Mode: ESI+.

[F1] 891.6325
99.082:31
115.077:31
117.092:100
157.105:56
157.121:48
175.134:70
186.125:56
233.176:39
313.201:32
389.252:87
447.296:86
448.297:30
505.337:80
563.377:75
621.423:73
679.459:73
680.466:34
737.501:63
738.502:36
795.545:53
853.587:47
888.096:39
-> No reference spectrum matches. No confident formula. By mass alone: 115.077 C6H11O2+, 99.082 C6H11O+. tR 10.5 min.

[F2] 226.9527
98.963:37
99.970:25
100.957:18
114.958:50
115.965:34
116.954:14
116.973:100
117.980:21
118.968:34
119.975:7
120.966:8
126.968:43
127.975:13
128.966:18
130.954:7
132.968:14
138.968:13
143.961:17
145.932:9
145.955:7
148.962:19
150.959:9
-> Reads as inorganic or metal-containing ion. Confidence 0.80. tR 12.2 min.

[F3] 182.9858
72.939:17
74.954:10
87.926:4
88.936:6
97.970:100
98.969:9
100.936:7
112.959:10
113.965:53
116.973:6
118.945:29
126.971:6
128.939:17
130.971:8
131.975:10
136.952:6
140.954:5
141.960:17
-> Reads as inorganic or metal-containing ion. Confidence 0.80. tR 0.2 min.

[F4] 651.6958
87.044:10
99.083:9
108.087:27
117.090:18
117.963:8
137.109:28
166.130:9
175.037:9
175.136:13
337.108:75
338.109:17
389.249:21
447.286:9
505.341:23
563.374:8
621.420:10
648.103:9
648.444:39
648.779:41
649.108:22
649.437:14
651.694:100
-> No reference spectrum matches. No confident formula. By mass alone: 137.109 C8H13N2+, 87.044 C4H7O2+. tR 11.3 min.

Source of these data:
Sample origin: Homo sapiens
Mass spectrometer: maXis
Study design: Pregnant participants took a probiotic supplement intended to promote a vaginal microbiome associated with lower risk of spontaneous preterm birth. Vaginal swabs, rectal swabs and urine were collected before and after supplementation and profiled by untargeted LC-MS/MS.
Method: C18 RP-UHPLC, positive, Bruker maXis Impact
Treatment: after probiotic supplement
Clinical group: pregnant
Material: rectal swab
Title: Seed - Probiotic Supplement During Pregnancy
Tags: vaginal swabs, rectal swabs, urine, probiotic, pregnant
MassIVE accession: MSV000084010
